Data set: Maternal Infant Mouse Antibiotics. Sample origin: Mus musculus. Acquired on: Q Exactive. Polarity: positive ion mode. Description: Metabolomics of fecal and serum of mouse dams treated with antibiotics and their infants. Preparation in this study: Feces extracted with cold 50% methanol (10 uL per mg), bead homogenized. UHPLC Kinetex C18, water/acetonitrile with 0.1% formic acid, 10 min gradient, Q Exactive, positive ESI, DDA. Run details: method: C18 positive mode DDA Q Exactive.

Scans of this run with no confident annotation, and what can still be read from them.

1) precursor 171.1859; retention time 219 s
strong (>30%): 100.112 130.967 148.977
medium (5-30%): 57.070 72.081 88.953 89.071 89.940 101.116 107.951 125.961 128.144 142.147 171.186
Ion C10H23N2+, likely [M+H]+ of C10H22N2; structure open. Some main peaks are unassigned, so the spectrum may be mixed.

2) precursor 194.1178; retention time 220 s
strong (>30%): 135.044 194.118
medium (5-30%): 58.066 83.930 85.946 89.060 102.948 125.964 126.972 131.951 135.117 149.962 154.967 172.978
Ion formula C11H16NO2+; adduct and structure open. This scan alone may not settle the call.

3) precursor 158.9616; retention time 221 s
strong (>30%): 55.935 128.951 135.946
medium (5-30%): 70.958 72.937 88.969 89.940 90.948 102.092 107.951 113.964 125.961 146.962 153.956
Likely inorganic or metal-containing ion. (p = 0.80)

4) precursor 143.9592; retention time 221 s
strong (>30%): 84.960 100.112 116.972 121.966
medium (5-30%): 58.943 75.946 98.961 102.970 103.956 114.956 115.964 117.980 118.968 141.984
Likely inorganic or metal-containing ion. (p = 0.80)

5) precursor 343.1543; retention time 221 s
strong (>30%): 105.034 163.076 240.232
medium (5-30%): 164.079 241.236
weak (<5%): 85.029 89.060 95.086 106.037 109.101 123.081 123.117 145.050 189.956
[M+H]+ of C20H22O5; best candidate, uncertain: Di(propylene glycol) dibenzoate, CC(COCC(C)OC(=O)c1ccccc1)OC(=O)c1ccccc1. (p = 0.58).
Structure candidates for C20H22O5 [M+H]+, most likely first: Di(propylene glycol) dibenzoate, CC(COCC(C)OC(=O)c1ccccc1)OC(=O)c1ccccc1 (58%) | 2-(2-benzoyloxypropoxy)propyl benzoate, CC(COC(=O)c1ccccc1)OCC(C)OC(=O)c1ccccc1 (11%) | 3-(3-benzoyloxypropoxy)propyl benzoate, O=C(OCCCOCCCOC(=O)c1ccccc1)c1ccccc1 (10%) | 2-(1-benzoyloxypropan-2-yloxy)propyl benzoate, CC(COC(=O)c1ccccc1)OC(C)COC(=O)c1ccccc1 (9%) | something else (12%)
Fragment ions: 85.029 C4H5O2+ | 105.034 C7H5O+ | 163.076 C10H11O2+ (C10H12O3 lost)

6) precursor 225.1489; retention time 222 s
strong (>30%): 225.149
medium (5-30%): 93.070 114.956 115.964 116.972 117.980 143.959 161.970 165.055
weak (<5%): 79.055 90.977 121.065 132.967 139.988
Ion formula probably C13H21O3+. Another ion of the same compound would help confirm this.

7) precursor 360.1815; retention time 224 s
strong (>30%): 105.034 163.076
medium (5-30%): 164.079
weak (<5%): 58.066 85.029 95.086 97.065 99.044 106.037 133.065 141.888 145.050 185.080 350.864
[M+NH4]+ of C20H22O5; best candidate, uncertain: Di(propylene glycol) dibenzoate, CC(COCC(C)OC(=O)c1ccccc1)OC(=O)c1ccccc1. Class: Benzene and substituted derivatives. (p = 0.63).
Structure candidates for C20H22O5 [M+NH4]+, most likely first: Di(propylene glycol) dibenzoate, CC(COCC(C)OC(=O)c1ccccc1)OC(=O)c1ccccc1 (63%) | 2-(2-benzoyloxypropoxy)propyl benzoate, CC(COC(=O)c1ccccc1)OCC(C)OC(=O)c1ccccc1 (14%) | 2-(1-benzoyloxypropan-2-yloxy)propyl benzoate, CC(COC(=O)c1ccccc1)OC(C)COC(=O)c1ccccc1 (6%) | 3-(3-benzoyloxypropoxy)propyl benzoate, O=C(OCCCOCCCOC(=O)c1ccccc1)c1ccccc1 (4%) | something else (13%)
Fragment ions: 105.034 C7H5O+ | 163.076 C10H11O2+ (C10H15NO3 lost)

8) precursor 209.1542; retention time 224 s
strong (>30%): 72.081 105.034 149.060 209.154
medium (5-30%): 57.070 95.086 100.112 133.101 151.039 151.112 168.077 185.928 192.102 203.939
Ion formula C13H21O2+; adduct and structure open. This scan alone may not settle the call. Some main peaks are unassigned, so the spectrum may be mixed.

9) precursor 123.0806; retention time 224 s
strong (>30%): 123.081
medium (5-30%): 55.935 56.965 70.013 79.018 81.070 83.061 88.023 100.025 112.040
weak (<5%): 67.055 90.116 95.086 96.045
Ion C8H11O+, likely [M+H]+ of C8H10O; structure open.

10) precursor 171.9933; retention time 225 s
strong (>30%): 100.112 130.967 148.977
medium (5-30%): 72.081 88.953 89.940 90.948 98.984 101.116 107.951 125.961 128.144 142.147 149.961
Probably not a sample metabolite as such: iron adduct ion, FeC4H8N2O2+. (p = 0.97)

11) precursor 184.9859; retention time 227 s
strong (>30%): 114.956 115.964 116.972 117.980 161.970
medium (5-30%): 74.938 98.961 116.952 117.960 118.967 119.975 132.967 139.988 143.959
Likely inorganic or metal-containing ion. (p = 0.80)

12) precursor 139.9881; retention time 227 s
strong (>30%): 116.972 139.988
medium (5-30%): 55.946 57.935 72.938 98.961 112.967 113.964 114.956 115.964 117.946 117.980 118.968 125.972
Likely inorganic or metal-containing ion. (p = 0.80)

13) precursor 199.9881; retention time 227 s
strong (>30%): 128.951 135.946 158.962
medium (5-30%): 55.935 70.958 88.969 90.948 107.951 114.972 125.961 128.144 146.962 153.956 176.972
Likely inorganic or metal-containing ion. (p = 0.80)

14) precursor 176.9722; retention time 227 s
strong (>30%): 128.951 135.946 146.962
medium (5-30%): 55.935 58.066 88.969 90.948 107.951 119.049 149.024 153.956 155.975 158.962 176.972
Likely inorganic or metal-containing ion. (p = 0.80)

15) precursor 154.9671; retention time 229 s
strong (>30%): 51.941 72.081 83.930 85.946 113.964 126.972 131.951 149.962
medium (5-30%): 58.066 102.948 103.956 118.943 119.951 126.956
Likely inorganic or metal-containing ion. (p = 0.80)

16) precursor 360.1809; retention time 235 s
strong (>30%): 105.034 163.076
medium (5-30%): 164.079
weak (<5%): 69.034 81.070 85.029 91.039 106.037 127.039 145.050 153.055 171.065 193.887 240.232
[M+NH4]+ of C20H22O5; best candidate, uncertain: Di(propylene glycol) dibenzoate, CC(COCC(C)OC(=O)c1ccccc1)OC(=O)c1ccccc1. (p = 0.62).
Structure candidates for C20H22O5 [M+NH4]+, most likely first: Di(propylene glycol) dibenzoate, CC(COCC(C)OC(=O)c1ccccc1)OC(=O)c1ccccc1 (62%) | 2-(2-benzoyloxypropoxy)propyl benzoate, CC(COC(=O)c1ccccc1)OCC(C)OC(=O)c1ccccc1 (14%) | 2-(1-benzoyloxypropan-2-yloxy)propyl benzoate, CC(COC(=O)c1ccccc1)OC(C)COC(=O)c1ccccc1 (6%) | 3-(3-benzoyloxypropoxy)propyl benzoate, O=C(OCCCOCCCOC(=O)c1ccccc1)c1ccccc1 (4%) | something else (14%)
Fragment ions: 105.034 C7H5O+ | 163.076 C10H11O2+ (C10H15NO3 lost)

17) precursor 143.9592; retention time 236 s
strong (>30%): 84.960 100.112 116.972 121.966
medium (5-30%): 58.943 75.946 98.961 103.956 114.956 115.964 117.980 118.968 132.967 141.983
Likely inorganic or metal-containing ion. (p = 0.80)

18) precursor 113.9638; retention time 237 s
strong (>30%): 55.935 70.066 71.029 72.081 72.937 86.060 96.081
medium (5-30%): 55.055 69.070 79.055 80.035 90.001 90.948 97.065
Not annotated.

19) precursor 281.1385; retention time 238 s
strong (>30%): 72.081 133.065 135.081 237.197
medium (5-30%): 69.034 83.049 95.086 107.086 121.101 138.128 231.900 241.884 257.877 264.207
Ion formula C15H21O5+; adduct and structure open. This scan alone may not settle the call. Some main peaks are unassigned, so the spectrum may be mixed.

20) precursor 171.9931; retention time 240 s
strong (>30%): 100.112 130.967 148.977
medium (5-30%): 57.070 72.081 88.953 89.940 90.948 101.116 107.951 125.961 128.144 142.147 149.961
Probably not a sample metabolite as such: iron adduct ion, FeC4H8N2O2+. (p = 0.97)

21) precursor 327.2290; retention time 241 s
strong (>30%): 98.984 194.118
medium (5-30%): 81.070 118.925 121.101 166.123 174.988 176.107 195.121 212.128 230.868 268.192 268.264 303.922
Ion formula probably C17H31N2O4+. (p = 0.87).
Fragment ions: 81.070 C6H9+ | 121.101 C9H13+ | 166.123 C10H16NO+ (C7H15NO3 lost) | 176.107 C11H14NO+ (C6H17NO3 lost) | 194.118 C11H16NO2+ (C6H15NO2 lost) | 212.128 C11H18NO3+ (C6H13NO lost) | 268.192 C15H26NO3+ (C2H5NO lost)

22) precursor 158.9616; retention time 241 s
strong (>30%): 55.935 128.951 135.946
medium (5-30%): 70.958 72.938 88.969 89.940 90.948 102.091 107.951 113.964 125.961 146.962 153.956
Likely inorganic or metal-containing ion. (p = 0.80)

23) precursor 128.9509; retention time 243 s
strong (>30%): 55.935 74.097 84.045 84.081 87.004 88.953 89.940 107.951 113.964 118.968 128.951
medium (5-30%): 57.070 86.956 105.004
Unknown.

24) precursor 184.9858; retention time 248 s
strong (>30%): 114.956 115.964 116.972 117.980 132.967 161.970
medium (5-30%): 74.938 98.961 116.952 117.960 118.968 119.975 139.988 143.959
Likely inorganic or metal-containing ion. (p = 0.80)

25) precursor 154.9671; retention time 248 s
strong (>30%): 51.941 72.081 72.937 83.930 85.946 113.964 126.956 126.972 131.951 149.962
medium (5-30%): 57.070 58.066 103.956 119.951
Likely inorganic or metal-containing ion. (p = 0.80)

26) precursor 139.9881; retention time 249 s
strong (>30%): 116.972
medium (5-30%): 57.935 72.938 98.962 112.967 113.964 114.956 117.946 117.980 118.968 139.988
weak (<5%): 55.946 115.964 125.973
Likely inorganic or metal-containing ion. (p = 0.80)

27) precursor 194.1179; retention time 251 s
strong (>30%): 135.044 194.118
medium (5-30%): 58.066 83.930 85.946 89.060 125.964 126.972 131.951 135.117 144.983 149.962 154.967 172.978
Ion formula probably C11H16NO2+. This scan alone may not settle the call.

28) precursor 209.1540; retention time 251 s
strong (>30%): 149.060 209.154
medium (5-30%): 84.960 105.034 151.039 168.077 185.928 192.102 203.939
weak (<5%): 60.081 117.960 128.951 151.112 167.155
Ion formula probably C13H21O2+. This scan alone may not settle the call.

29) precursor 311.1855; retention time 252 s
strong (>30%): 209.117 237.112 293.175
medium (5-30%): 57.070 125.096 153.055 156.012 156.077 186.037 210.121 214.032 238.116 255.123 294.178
Ion formula probably C17H27O5+. (p = 0.60).
Fragment ions: 57.070 C4H9+ | 125.096 C8H13O+ (C9H14O4 lost) | 153.055 C8H9O3+ (C9H18O2 lost) | 209.117 C12H17O3+ (C5H10O2 lost) | 237.112 C13H17O4+ (C4H10O lost) | 255.123 C13H19O5+ (C4H8 lost) | 293.175 C17H25O4+ (H2O lost)
